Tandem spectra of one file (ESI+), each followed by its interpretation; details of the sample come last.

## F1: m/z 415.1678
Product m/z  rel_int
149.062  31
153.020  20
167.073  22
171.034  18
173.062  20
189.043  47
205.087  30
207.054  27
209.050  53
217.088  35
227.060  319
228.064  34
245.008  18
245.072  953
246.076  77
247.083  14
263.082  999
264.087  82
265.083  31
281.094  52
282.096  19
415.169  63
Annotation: Tentative formulas, best first: C22H27N2O4S+ (98% of fragment height). Observed at 211 s.

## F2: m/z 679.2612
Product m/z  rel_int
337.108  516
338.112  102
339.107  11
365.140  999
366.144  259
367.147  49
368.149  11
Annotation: Tentative formulas, best first: C33H43O15+ (100% of fragment height). Observed at 261 s.

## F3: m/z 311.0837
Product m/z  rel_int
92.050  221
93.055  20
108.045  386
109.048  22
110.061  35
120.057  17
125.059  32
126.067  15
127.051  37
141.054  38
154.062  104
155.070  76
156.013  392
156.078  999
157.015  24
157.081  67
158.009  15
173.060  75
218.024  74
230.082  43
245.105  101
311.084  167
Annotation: Tentatively Sulfadimethoxine, COc1cc(NS(=O)(=O)c2ccc(N)cc2)nc(OC)n1 or a related isomer (C12H14N4O4S, [M+H]+). This scan alone may not settle the call. Estimated probability 0.65. Observed at 232 s.
Fragment ions: 311.084: precursor | 245.105: C12H13N4O2+ (H2O2S lost) | 156.013: C6H6NO2S+ | 155.070: C8H11O3+ | 108.045: C6H6NO+ | 92.050: C6H6N+
Structure candidates for C12H14N4O4S [M+H]+, most likely first: 24% Sulfadimethoxine, COc1cc(NS(=O)(=O)c2ccc(N)cc2)nc(OC)n1 | 7% Sulfadoxine, COc1ncnc(NS(=O)(=O)c2ccc(N)cc2)c1OC | 3% sulphamoprine, COc1cc(OC)nc(NS(=O)(=O)c2ccc(N)cc2)n1 | 66% none of these

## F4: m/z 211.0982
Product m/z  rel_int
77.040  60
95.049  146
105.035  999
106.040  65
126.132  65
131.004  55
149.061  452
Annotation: [M+H]+ of C11H14O4, probably 2-(2-Hydroxyethoxy)ethyl benzoate, O=C(OCCOCCO)c1ccccc1. Estimated probability 0.74. Observed at 248 s.
Fragment ions: 149.061: C9H9O2+ (piece *CCOC(=O)c1ccccc1) | 105.035: C7H5O+ benzoyl | 95.049: C6H7O+ | 77.040: C6H5+ phenyl
Structure candidates for C11H14O4 [M+H]+, most likely first: 74% 2-(2-Hydroxyethoxy)ethyl benzoate, O=C(OCCOCCO)c1ccccc1 | 26% none of these

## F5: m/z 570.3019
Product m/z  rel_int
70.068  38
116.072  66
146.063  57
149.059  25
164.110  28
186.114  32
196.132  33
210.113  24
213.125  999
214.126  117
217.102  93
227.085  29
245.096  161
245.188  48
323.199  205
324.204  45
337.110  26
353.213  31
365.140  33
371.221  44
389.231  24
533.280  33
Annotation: Tentative composition C26H44N5O7S+. This scan alone may not settle the call. Estimated probability 0.66. Observed at 200 s.
Fragment ions: 213.125: C10H17N2O3+ | 146.063: C6H12NOS+ | 116.072: C5H10NO2+

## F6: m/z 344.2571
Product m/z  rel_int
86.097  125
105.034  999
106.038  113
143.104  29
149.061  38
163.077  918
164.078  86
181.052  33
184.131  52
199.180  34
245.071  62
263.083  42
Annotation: Ion C17H34N3O4+, likely [M+H]+ of C17H33N3O4; structure open. This scan alone may not settle the call. Estimated probability 0.91. Observed at 213 s.
Fragment ions: 184.131: C10H18NO2+ | 163.077: C10H11O2+ | 105.034: C7H5O+ | 86.097: C5H12N+
Structure candidates for C17H33N3O4 [M+H]+, most likely first: 5% Leu-Leu-Val, CC(C)CC(N)C(=O)NC(CC(C)C)C(=O)NC(C(=O)O)C(C)C | 3% Ile-Leu-Val, CCC(C)C(N)C(=O)NC(CC(C)C)C(=O)NC(C(=O)O)C(C)C | 3% Leu-Ile-Val, CCC(C)C(NC(=O)C(N)CC(C)C)C(=O)NC(C(=O)O)C(C)C | 89% none of these

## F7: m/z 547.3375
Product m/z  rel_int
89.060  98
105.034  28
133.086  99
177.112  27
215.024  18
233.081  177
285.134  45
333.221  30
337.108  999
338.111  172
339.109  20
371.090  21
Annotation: Composition C24H51O13+; not identified further. Much of the strong signal is not assigned to this ion. Observed at 198 s.

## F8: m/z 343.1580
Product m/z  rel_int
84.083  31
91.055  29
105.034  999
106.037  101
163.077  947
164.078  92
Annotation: [M+H]+ of C20H22O5; best candidate, uncertain: Di(propylene glycol) dibenzoate, CC(COCC(C)OC(=O)c1ccccc1)OC(=O)c1ccccc1. Class: Benzene and substituted derivatives. Estimated probability 0.61. Observed at 232 s.
Fragment ions: 163.077: C10H11O2+ | 105.034: C7H5O+
Structure candidates for C20H22O5 [M+H]+, most likely first: 61% Di(propylene glycol) dibenzoate, CC(COCC(C)OC(=O)c1ccccc1)OC(=O)c1ccccc1 | 11% 2-(2-benzoyloxypropoxy)propyl benzoate, CC(COC(=O)c1ccccc1)OCC(C)OC(=O)c1ccccc1 | 10% 3-(3-benzoyloxypropoxy)propyl benzoate, O=C(OCCCOCCCOC(=O)c1ccccc1)c1ccccc1 | 9% 2-(1-benzoyloxypropan-2-yloxy)propyl benzoate, CC(COC(=O)c1ccccc1)OC(C)COC(=O)c1ccccc1 | 9% none of these

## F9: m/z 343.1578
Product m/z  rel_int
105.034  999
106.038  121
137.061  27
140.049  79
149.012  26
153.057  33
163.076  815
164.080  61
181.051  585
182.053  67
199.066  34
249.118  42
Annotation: [M+H]+ of C20H22O5; best candidate, uncertain: Di(propylene glycol) dibenzoate, CC(COCC(C)OC(=O)c1ccccc1)OC(=O)c1ccccc1. Class: Benzene and substituted derivatives. Estimated probability 0.58. Observed at 197 s.
Fragment ions: 181.051: C9H9O4+ | 163.076: C10H11O2+ | 105.034: C7H5O+
Structure candidates for C20H22O5 [M+H]+, most likely first: 58% Di(propylene glycol) dibenzoate, CC(COCC(C)OC(=O)c1ccccc1)OC(=O)c1ccccc1 | 11% 2-(2-benzoyloxypropoxy)propyl benzoate, CC(COC(=O)c1ccccc1)OCC(C)OC(=O)c1ccccc1 | 10% 3-(3-benzoyloxypropoxy)propyl benzoate, O=C(OCCCOCCCOC(=O)c1ccccc1)c1ccccc1 | 9% 2-(1-benzoyloxypropan-2-yloxy)propyl benzoate, CC(COC(=O)c1ccccc1)OC(C)COC(=O)c1ccccc1 | 12% none of these

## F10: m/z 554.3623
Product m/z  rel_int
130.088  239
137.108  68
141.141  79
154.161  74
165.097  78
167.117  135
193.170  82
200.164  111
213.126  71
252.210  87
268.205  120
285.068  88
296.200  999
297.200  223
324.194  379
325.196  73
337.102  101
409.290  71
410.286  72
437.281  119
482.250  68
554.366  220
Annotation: By mass alone: 154.161 C10H20N+, 137.108 C8H13N2+. Observed at 252 s.

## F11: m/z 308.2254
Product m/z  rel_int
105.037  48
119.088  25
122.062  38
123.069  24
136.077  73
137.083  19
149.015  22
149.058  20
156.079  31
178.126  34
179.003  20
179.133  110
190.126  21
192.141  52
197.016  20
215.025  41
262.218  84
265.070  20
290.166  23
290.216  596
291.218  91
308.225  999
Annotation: Composition C18H30NO3+; not identified further. This scan alone may not settle the call. Observed at 255 s.

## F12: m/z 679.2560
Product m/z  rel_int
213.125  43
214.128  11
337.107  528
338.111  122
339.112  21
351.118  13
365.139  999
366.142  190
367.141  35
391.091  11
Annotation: Tentative composition C38H40NaO10+. Another ion of the same compound would help confirm this. Estimated probability 0.70. Observed at 196 s.

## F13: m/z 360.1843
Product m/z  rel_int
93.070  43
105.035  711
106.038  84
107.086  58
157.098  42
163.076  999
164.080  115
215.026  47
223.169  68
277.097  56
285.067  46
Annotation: [M+NH4]+ of C20H22O5; best candidate, uncertain: Di(propylene glycol) dibenzoate, CC(COCC(C)OC(=O)c1ccccc1)OC(=O)c1ccccc1. Class: Benzene and substituted derivatives. Estimated probability 0.62. Observed at 241 s.
Fragment ions: 223.169: C14H23O2+ | 163.076: C10H11O2+ | 107.086: C8H11+ | 105.035: C7H5O+ | 93.070: C7H9+
Structure candidates for C20H22O5 [M+NH4]+, most likely first: 62% Di(propylene glycol) dibenzoate, CC(COCC(C)OC(=O)c1ccccc1)OC(=O)c1ccccc1 | 14% 2-(2-benzoyloxypropoxy)propyl benzoate, CC(COC(=O)c1ccccc1)OCC(C)OC(=O)c1ccccc1 | 6% 2-(1-benzoyloxypropan-2-yloxy)propyl benzoate, CC(COC(=O)c1ccccc1)OC(C)COC(=O)c1ccccc1 | 4% 3-(3-benzoyloxypropoxy)propyl benzoate, O=C(OCCCOCCCOC(=O)c1ccccc1)c1ccccc1 | 14% none of these

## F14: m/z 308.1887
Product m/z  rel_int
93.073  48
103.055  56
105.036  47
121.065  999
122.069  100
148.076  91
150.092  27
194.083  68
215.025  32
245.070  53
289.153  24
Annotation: Tentative formulas, best first: C14H30NO4S+ (66% of fragment height). Observed at 214 s.

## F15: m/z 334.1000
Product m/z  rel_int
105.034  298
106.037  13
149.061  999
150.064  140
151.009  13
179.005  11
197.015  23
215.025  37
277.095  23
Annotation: No annotation. Observed at 262 s.

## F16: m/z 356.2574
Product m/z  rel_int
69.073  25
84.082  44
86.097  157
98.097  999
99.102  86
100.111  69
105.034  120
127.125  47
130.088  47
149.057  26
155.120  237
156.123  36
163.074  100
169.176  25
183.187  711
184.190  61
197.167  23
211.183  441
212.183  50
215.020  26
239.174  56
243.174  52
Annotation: Tentative composition C18H34N3O4+. Estimated probability 0.70. Observed at 217 s.
Fragment ions: 243.174: C17H23O+ | 239.174: C13H23N2O2+ | 211.183: C12H23N2O+ | 183.187: C11H23N2+ | 155.120: C8H15N2O+ | 130.088: C6H12NO2+ | 127.125: C7H15N2+ | 105.034: C7H5O+ | 100.111: C6H14N+ | 98.097: C6H12N+ | 86.097: C5H12N+ | 84.082: C5H10N+

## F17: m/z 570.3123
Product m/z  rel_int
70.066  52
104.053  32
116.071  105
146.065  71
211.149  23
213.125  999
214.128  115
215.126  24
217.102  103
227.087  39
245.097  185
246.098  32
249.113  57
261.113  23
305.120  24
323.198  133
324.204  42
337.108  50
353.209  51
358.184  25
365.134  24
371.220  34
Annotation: By mass alone: 116.071 C5H10NO2+, 70.066 C4H8N+. Observed at 199 s.

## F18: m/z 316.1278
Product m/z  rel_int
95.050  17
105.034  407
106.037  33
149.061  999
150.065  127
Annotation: [M+H]+ of C18H18O5, probably Diethylene glycol dibenzoate, O=C(OCCOCCOC(=O)c1ccccc1)c1ccccc1. What was isolated is the M+1 isotope of that ion. Estimated probability 0.76. Observed at 239 s.

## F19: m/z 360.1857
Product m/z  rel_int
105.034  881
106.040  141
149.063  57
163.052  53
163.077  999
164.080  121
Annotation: [M+NH4]+ of C20H22O5; best candidate, uncertain: Di(propylene glycol) dibenzoate, CC(COCC(C)OC(=O)c1ccccc1)OC(=O)c1ccccc1. Estimated probability 0.63. Observed at 268 s.
Fragment ions: 163.077: C10H11O2+ | 105.034: C7H5O+
Structure candidates for C20H22O5 [M+NH4]+, most likely first: 63% Di(propylene glycol) dibenzoate, CC(COCC(C)OC(=O)c1ccccc1)OC(=O)c1ccccc1 | 14% 2-(2-benzoyloxypropoxy)propyl benzoate, CC(COC(=O)c1ccccc1)OCC(C)OC(=O)c1ccccc1 | 6% 2-(1-benzoyloxypropan-2-yloxy)propyl benzoate, CC(COC(=O)c1ccccc1)OC(C)COC(=O)c1ccccc1 | 4% 3-(3-benzoyloxypropoxy)propyl benzoate, O=C(OCCCOCCCOC(=O)c1ccccc1)c1ccccc1 | 13% none of these

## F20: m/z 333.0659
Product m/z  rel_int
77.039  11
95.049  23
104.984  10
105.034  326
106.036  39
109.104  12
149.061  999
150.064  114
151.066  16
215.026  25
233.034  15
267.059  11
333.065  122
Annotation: [M+Na]+ of C12H14N4O4S; best candidate, uncertain: Sulfadimethoxine, COc1cc(NS(=O)(=O)c2ccc(N)cc2)nc(OC)n1. Another ion of the same compound would help confirm this. Estimated probability 0.65. Observed at 232 s.
Fragment ions: 333.065: precursor | 149.061: C9H9O2+ | 105.034: C7H5O+

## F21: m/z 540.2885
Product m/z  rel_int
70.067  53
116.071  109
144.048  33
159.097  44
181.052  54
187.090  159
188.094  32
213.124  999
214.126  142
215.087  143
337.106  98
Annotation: Ion C25H42N5O6S+, likely [M+H]+ of C25H41N5O6S; structure open. Class: Polypeptides. Estimated probability 0.80. Observed at 192 s.
Fragment ions: 213.124: C10H17N2O3+ | 187.090: C8H15N2OS+ | 159.097: C7H15N2S+ | 116.071: C5H10NO2+ | 70.067: C4H8N+

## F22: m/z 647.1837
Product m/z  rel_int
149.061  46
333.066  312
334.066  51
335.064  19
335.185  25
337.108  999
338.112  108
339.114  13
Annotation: Tentative formulas, best first: C27H35O18+ (100% of fragment height). If right, neutral C27H34O18, [M+H]+. If C27H35O18+: fragments: 337.108 C20H17O5+, 149.061 C9H9O2+. Observed at 234 s.

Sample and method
Organism: Homo sapiens
Mass spectrometer: maXis
Preparation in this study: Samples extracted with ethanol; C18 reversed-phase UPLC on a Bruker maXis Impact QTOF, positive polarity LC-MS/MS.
Material: feces
Method: C18 RP-UPLC maXis Impact positive mode
Clinical group: healthy late preterm infant
